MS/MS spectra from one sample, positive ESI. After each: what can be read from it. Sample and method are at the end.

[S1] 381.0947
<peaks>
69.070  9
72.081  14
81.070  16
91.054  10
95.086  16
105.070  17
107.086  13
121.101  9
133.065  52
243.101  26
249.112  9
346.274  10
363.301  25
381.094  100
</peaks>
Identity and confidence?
Fragments with one fitting formula: 121.101 C9H13+, 107.086 C8H11+, 105.070 C8H9+, 95.086 C7H11+, 91.054 C7H7+, 81.070 C6H9+, 72.081 C4H10N+, 69.070 C5H9+. Formula: undetermined. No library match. tR 4.4 min.

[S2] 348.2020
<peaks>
81.070  4 (C6H9+)
91.054  10 (C7H7+)
95.086  6 (C7H11+)
113.060  100 (C6H9O2+)
114.063  6
119.086  10 (C9H11+)
121.029  5 (C7H5O2+)
135.117  5 (C10H15+)
149.060  13 (C9H9O2+)
165.055  20 (C9H9O3+)
256.264  5
277.216  13
285.101  7
303.112  5
</peaks>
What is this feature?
[M+NH4]+ of C16H26O7, probably Tetraethylene glycol dimethacrylate, C=C(C)C(=O)OCCOCCOCCOCCOC(=O)C(=C)C. tR 4.4 min.
Ranked candidates for C16H26O7 [M+NH4]+: Tetraethylene glycol dimethacrylate, C=C(C)C(=O)OCCOCCOCCOCCOC(=O)C(=C)C 0.70; something else 0.30

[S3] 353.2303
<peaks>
60.045  12
81.070  5 (C6H9+)
91.891  3
93.070  4 (C7H9+)
99.080  3 (C6H11O+)
107.086  11 (C8H11+)
119.086  3 (C9H11+)
133.102  3 (C10H13+)
135.117  3 (C10H15+)
167.107  13 (C10H15O2+)
295.090  4
335.220  12 (C18H32NaO4+)
336.222  3
353.230  100 (precursor)
</peaks>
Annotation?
Best ion formula, uncertain: C18H34NaO5+. This scan alone may not settle the call. tR 4.4 min.

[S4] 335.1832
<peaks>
60.045  10
67.055  2 (C5H7+)
80.050  4
81.070  3 (C6H9+)
95.086  3 (C7H11+)
97.065  3 (C6H9O+)
119.086  2 (C9H11+)
123.081  2 (C8H11O+)
137.060  7 (C8H9O2+)
137.096  2 (C9H13O+)
165.091  2 (C10H13O2+)
177.091  2 (C11H13O2+)
203.128  2 (C10H19O4+)
335.183  100 (precursor)
</peaks>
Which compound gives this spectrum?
Best ion formula, uncertain: C17H28NaO5+. This scan alone may not settle the call. tR 4.4 min.

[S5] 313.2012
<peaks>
81.070  51 (C6H9+)
83.086  49 (C6H11+)
95.086  38 (C7H11+)
97.101  84 (C7H13+)
107.086  36 (C8H11+)
109.101  28 (C8H13+)
121.101  38 (C9H13+)
125.096  100 (C8H13O+)
135.117  29 (C10H15+)
149.060  43 (C9H9O2+)
167.086  29 (C13H11+)
189.112  81 (C9H17O4+)
277.216  86
295.227  80
</peaks>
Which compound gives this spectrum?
Best ion formula, uncertain: C17H29O5+. tR 4.4 min.

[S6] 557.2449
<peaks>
108.045  14 (C6H6NO+)
250.103  71 (C17H13FN+)
251.107  12
276.083  15 (C18H11FNO+)
276.118  52 (C19H15FN+)
292.150  45 (C20H19FN+)
293.154  10
318.130  13 (C21H17FNO+)
318.166  13 (C22H21FN+)
380.166  35
422.213  100
423.216  28
448.192  68
449.195  18
</peaks>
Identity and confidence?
C33H34FN2O5+; most likely C33H33FN2O5 as [M+H]+. No structure assigned. Class: Pyrroles. tR 4.4 min.
Ranked candidates for C33H33FN2O5 [M+H]+: O-Hydroxyatorvastatin lactone, CC(C)c1c(C(=O)Nc2ccccc2O)c(-c2ccccc2)c(-c2ccc(F)cc2)n1CCC1CC(O)CC(=O)O1 0.14; P-Hydroxyatorvastatin lactone, CC(C)c1c(C(=O)Nc2ccc(O)cc2)c(-c2ccccc2)c(-c2ccc(F)cc2)n1CCC1CC(O)CC(=O)O1 0.13; CC(C)c1c(C(=O)Nc2ccc(O)cc2)c(-c2ccccc2)c(-c2ccc(F)cc2)n1CCC(O)CC=CC(=O)O (in silico) 0.06; something else 0.67

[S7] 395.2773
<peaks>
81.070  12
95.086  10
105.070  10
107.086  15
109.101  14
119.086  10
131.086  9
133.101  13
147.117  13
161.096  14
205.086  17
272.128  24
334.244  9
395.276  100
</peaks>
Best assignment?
Fragments with one fitting formula: 147.117 C11H15+, 133.101 C10H13+, 131.086 C10H11+, 119.086 C9H11+, 109.101 C8H13+, 107.086 C8H11+, 105.070 C8H9+, 95.086 C7H11+, 81.070 C6H9+. Formula: undetermined. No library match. tR 4.4 min.

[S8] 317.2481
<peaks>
67.055  56 (C5H7+)
71.086  78 (C5H11+)
80.050  100
81.034  71 (C5H5O+)
81.070  42 (C6H9+)
93.070  41 (C7H9+)
95.086  58 (C7H11+)
99.081  64 (C6H11O+)
105.070  40 (C8H9+)
109.101  38 (C8H13+)
119.086  45 (C9H11+)
203.143  72 (C14H19O+)
256.264  48
317.248  40 (precursor)
</peaks>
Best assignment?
The ion is C21H33O2+. tR 4.5 min.

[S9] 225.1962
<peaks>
73.040  8 (C2H5N2O+)
90.977  23
91.054  9 (C7H7+)
93.070  10 (C7H9+)
95.086  7 (C7H11+)
97.101  6 (C7H13+)
109.101  11 (C8H13+)
126.128  26 (C8H16N+)
141.103  10 (C7H13N2O+)
165.055  6
165.164  6 (C12H21+)
182.191  61 (C12H24N+)
183.194  9
225.196  100 (precursor)
</peaks>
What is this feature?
Best ion formula, uncertain: C13H25N2O+. The call may need more than this one scan. tR 4.5 min.

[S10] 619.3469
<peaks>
87.044  8 (C4H7O2+)
103.039  14 (C4H7O3+)
148.074  27 (C7H11NNaO+)
184.074  4
202.084  99 (C10H13NNaO2+)
203.088  12
315.168  100 (C16H24N2NaO3+)
316.172  17
327.168  20 (C17H24N2NaO3+)
328.171  3
</peaks>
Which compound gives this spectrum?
[M+Na]+ of C33H48N4O6, probably Stercobilinogen, CCC1C(=O)NC(Cc2[nH]c(Cc3[nH]c(CC4NC(=O)C(C)C4CC)c(C)c3CCC(=O)O)c(CCC(=O)O)c2C)C1C. tR 4.5 min.
Ranked candidates for C33H48N4O6 [M+Na]+: Stercobilinogen, CCC1C(=O)NC(Cc2[nH]c(Cc3[nH]c(CC4NC(=O)C(C)C4CC)c(C)c3CCC(=O)O)c(CCC(=O)O)c2C)C1C 0.76; something else 0.24

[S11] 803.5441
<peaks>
91.892  4
149.060  12 (C9H9O2+)
303.171  18
413.267  100 (C24H38NaO4+)
414.270  18
415.305  3
</peaks>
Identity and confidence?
Best ion formula, uncertain: C48H76NaO8+. tR 4.5 min.

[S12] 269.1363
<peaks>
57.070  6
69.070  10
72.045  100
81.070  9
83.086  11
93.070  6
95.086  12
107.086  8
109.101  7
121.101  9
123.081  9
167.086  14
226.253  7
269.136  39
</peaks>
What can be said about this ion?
Best ion formula, uncertain: C12H22NaO5+. The call may need more than this one scan. Some main peaks are unassigned, so the spectrum may be mixed. tR 4.5 min.

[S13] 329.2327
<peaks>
81.070  51 (C6H9+)
95.086  49 (C7H11+)
97.101  20 (C7H13+)
107.086  22 (C8H11+)
109.101  33 (C8H13+)
121.101  21 (C9H13+)
125.096  20 (C8H13O+)
133.101  35 (C10H13+)
135.117  22 (C10H15+)
212.238  100
265.217  32 (C17H29O2+)
275.201  36 (C18H27O2+)
293.211  61 (C18H29O3+)
295.227  24
</peaks>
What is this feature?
The ion is C18H33O5+. tR 4.5 min.

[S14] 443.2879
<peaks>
81.070  18 (C6H9+)
87.044  13 (C4H7O2+)
95.086  18 (C7H11+)
103.039  11 (C4H7O3+)
107.086  17 (C8H11+)
109.101  12 (C8H13+)
111.081  12 (C7H11O+)
128.071  98 (C6H10NO2+)
149.096  40 (C10H13O+)
151.075  18 (C9H11O2+)
271.206  12 (C19H27O+)
281.227  10 (C21H29+)
299.237  14 (C21H31O+)
443.288  100 (precursor)
</peaks>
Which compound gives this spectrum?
C24H40N2NaO4+; most likely C24H40N2O4 as [M+Na]+. No structure assigned. Another ion of the same compound would help confirm this. tR 4.5 min.

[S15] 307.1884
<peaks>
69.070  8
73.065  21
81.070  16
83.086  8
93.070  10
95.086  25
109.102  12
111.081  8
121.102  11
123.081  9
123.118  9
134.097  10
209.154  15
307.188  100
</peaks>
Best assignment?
Fragments with one fitting formula: 134.097 C9H12N+, 123.118 C9H15+, 123.081 C8H11O+, 121.102 C9H13+, 111.081 C7H11O+, 109.102 C8H13+, 95.086 C7H11+, 93.070 C7H9+, 83.086 C6H11+, 81.070 C6H9+, 73.065 C4H9O+, 69.070 C5H9+. Formula: undetermined. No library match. tR 4.6 min.

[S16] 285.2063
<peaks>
55.055  14 (C4H7+)
60.045  100
69.070  16 (C5H9+)
81.070  19 (C6H9+)
83.086  16 (C6H11+)
95.086  18 (C7H11+)
97.101  12 (C7H13+)
107.086  12 (C8H11+)
109.101  22 (C8H13+)
133.102  18 (C10H13+)
249.185  41 (C16H25O2+)
267.196  72 (C16H27O3+)
268.199  17
269.175  12 (C15H25O4+)
</peaks>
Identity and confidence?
C16H29O4+; most likely C16H28O4 as [M+H]+. No structure assigned. tR 4.6 min.

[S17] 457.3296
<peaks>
69.070  20 (C5H9+)
81.070  29 (C6H9+)
89.060  19
95.086  21 (C7H11+)
107.086  27 (C8H11+)
109.102  21 (C8H13+)
121.102  20 (C9H13+)
135.117  16 (C10H15+)
145.102  16 (C11H13+)
147.117  16 (C11H15+)
149.096  100 (C10H13O+)
165.091  38 (C10H13O2+)
189.128  18 (C13H17O+)
457.330  78 (precursor)
</peaks>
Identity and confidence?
Best ion formula, uncertain: C27H46NaO4+. Another ion of the same compound would help confirm this. tR 4.6 min.

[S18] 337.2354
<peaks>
60.045  3
81.070  4 (C6H9+)
83.049  2 (C5H7O+)
91.891  4
93.070  5 (C7H9+)
95.086  6 (C7H11+)
109.101  4 (C8H13+)
121.101  5 (C9H13+)
123.081  2 (C8H11O+)
135.117  3 (C10H15+)
147.080  3 (C10H11O+)
149.096  6 (C10H13O+)
303.196  7
337.235  100 (precursor)
</peaks>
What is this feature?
The ion is C18H34NaO4+. Class: Fatty Acyls. Another ion of the same compound would help confirm this. tR 4.6 min.

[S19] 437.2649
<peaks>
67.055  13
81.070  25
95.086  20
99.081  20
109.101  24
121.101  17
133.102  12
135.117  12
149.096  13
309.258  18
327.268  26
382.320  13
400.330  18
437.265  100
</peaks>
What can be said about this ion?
Fragments with one fitting formula: 149.096 C10H13O+, 135.117 C10H15+, 133.102 C10H13+, 121.101 C9H13+, 109.101 C8H13+, 99.081 C6H11O+, 95.086 C7H11+, 81.070 C6H9+, 67.055 C5H7+. Formula: undetermined. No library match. tR 4.6 min.

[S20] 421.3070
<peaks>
67.055  23 (C5H7+)
72.081  21 (C4H10N+)
81.070  32 (C6H9+)
95.086  27 (C7H11+)
109.101  20 (C8H13+)
114.092  99 (C6H12NO+)
131.118  38 (C6H15N2O+)
147.081  20 (C10H11O+)
149.097  20 (C10H13O+)
163.075  18 (C10H11O2+)
245.190  18 (C17H25O+)
273.184  20 (C18H25O2+)
403.296  100 (C24H39N2O3+)
404.300  39
</peaks>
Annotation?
C24H41N2O4+; most likely C24H40N2O4 as [M+H]+. No structure assigned. tR 4.6 min.

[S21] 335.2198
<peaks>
55.055  4 (C4H7+)
60.045  4
81.070  4 (C6H9+)
83.049  4 (C5H7O+)
95.086  6 (C7H11+)
97.101  5 (C7H13+)
107.086  4 (C8H11+)
109.101  5 (C8H13+)
125.096  6 (C8H13O+)
171.102  5 (C9H15O3+)
189.113  10 (C9H17O4+)
236.237  8
317.176  4
335.219  100 (precursor)
</peaks>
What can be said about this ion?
Best ion formula, uncertain: C18H32NaO4+. This scan alone may not settle the call. tR 4.6 min.

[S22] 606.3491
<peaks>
55.055  14 (C4H7+)
83.086  33 (C6H11+)
97.101  24 (C7H13+)
111.081  16 (C7H11O+)
125.096  42 (C8H13O+)
139.076  14 (C8H11O2+)
171.102  16 (C9H15O3+)
175.097  15 (C8H15O4+)
189.113  33 (C9H17O4+)
213.112  39 (C11H17O4+)
227.128  100 (C12H19O4+)
383.207  20 (C20H31O7+)
401.217  35 (C20H33O8+)
415.232  15 (C21H35O8+)
</peaks>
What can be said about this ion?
Best ion formula, uncertain: C29H52NO12+. tR 4.7 min.

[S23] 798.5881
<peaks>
145.101  12 (C11H13+)
149.133  4 (C11H17+)
215.180  4 (C16H23+)
309.258  52 (C23H33+)
310.261  14
319.242  4
337.253  14 (C24H33O+)
338.257  4
355.263  43 (C24H35O2+)
356.267  11
373.274  72 (C24H37O3+)
374.277  17
391.285  100 (C24H39O4+)
392.288  23
</peaks>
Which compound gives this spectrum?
Tentatively 12-Ketolithocholic acid, CC(CCC(=O)O)C1CCC2C3CCC4CC(O)CCC4(C)C3CC(=O)C12C (C24H38O4, [2M+NH4]+). Class: Steroids and steroid derivatives. Another ion of the same compound would help confirm this. tR 4.7 min.

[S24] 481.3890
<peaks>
69.070  3
81.070  8 (C6H9+)
93.070  3
95.086  8 (C7H11+)
109.101  5 (C8H13+)
121.102  4
135.117  4
149.096  100 (C10H13O+)
149.133  3
150.100  10
177.091  4
189.128  13 (C13H17O+)
435.249  14
436.251  4
</peaks>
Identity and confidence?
C29H53O5+; most likely C29H52O5 as [M+H]+. No structure assigned. tR 4.7 min.

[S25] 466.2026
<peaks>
81.070  16 (C6H9+)
95.086  20 (C7H11+)
145.101  22 (C11H13+)
276.082  37 (C18H11FNO+)
306.129  25 (C20H17FNO+)
313.216  20
318.130  20 (C21H17FNO+)
362.155  16
377.285  24
395.295  87
396.298  28
413.305  42
431.316  23
466.203  100 (precursor)
</peaks>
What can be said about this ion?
C27H29FNO5+; most likely C27H28FNO5 as [M+H]+. No structure assigned. This scan alone may not settle the call. tR 4.7 min.
Ranked candidates: CC(C)c1c(C(=O)O)c(-c2ccccc2)c(-c2ccc(F)cc2)n1CCC1CC(O)CC(=O)O1 as [M+H]+ 0.07; CC(C)n1c(CCC2CC(O)CC(=O)O2)c(-c2ccc(F)cc2)c(-c2ccccc2)c1C(=O)O as [M+H]+ 0.06; CC(C)c1c2c(c(-c3ccc(F)cc3)n1CCC(O)CC(O)CC(=O)O)-c1ccccc1C2=O as [M+H]+ (in silico) 0.06; CC(C)c1c(C(=O)O)c(-c2ccccc2)c(-c2ccc(F)cc2)n1CCC(O)CC(O)CC(=O)O as [M+H-H2O]+ 0.03; something else 0.78

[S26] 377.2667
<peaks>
55.055  2 (C4H7+)
69.070  2 (C5H9+)
81.070  4 (C6H9+)
93.070  3 (C7H9+)
95.086  4 (C7H11+)
107.086  3 (C8H11+)
109.101  3 (C8H13+)
119.086  3 (C9H11+)
125.096  2 (C8H13O+)
135.081  2 (C9H11O+)
135.117  3 (C10H15+)
317.245  4 (C19H34NaO2+)
359.256  3 (C21H36NaO3+)
377.267  100 (precursor)
</peaks>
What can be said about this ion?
Best ion formula, uncertain: C21H38NaO4+. tR 4.8 min.
Ranked candidates for C21H38O4 [M+Na]+: Rioprostil, CCCCC(C)(O)CC=CC1C(O)CC(=O)C1CCCCCCCO 0.24; something else 0.76

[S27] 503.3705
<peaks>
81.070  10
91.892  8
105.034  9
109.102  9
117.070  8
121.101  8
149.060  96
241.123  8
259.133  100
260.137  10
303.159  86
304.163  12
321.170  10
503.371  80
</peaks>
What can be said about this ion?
Best ion formula, uncertain: C29H52NaO5+. Another ion of the same compound would help confirm this. tR 4.8 min.

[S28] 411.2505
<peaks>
69.070  1 (C5H9+)
81.070  1 (C6H9+)
89.060  2
95.086  1 (C7H11+)
97.101  1 (C7H13+)
109.101  1 (C8H13+)
121.101  1 (C9H13+)
133.086  1
145.101  1 (C11H13+)
163.076  1 (C10H11O2+)
180.990  1
278.134  1
304.113  2
411.251  100 (precursor)
</peaks>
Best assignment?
C24H36NaO4+; most likely C24H36O4 as [M+Na]+. No structure assigned. Class: Steroids and steroid derivatives. Another ion of the same compound would help confirm this. tR 4.8 min.

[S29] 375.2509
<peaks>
72.081  3
74.097  2
81.070  3 (C6H9+)
91.054  2 (C7H7+)
95.086  2 (C7H11+)
99.080  2 (C6H11O+)
105.034  2 (C7H5O+)
109.101  2 (C8H13+)
119.086  3 (C9H11+)
147.081  2 (C10H11O+)
163.075  5 (C10H11O2+)
315.230  17 (C19H32NaO2+)
316.232  4
375.251  100 (precursor)
</peaks>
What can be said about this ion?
Best ion formula, uncertain: C21H36NaO4+. tR 4.8 min.
Ranked candidates for C21H36O4 [M+Na]+: CCCCCC(C)(O)C=CC1CCC(=O)C1CCCCCCC(=O)O 0.06; CC(=O)OC(C)CC1C(C)(OC(C)=O)CCC2C(C)(C)CCCC21C 0.04; COC(=O)C=C(C)CCC1C(O)(CO)CCC2C(C)(C)CCCC21C 0.03; something else 0.87

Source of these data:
Organism or sample type: Homo sapiens
Mass spectrometer: Q Exactive
Study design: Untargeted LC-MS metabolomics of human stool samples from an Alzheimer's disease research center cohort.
Material: stool
Data set: U19 Stanford ADRC Samples
Accession: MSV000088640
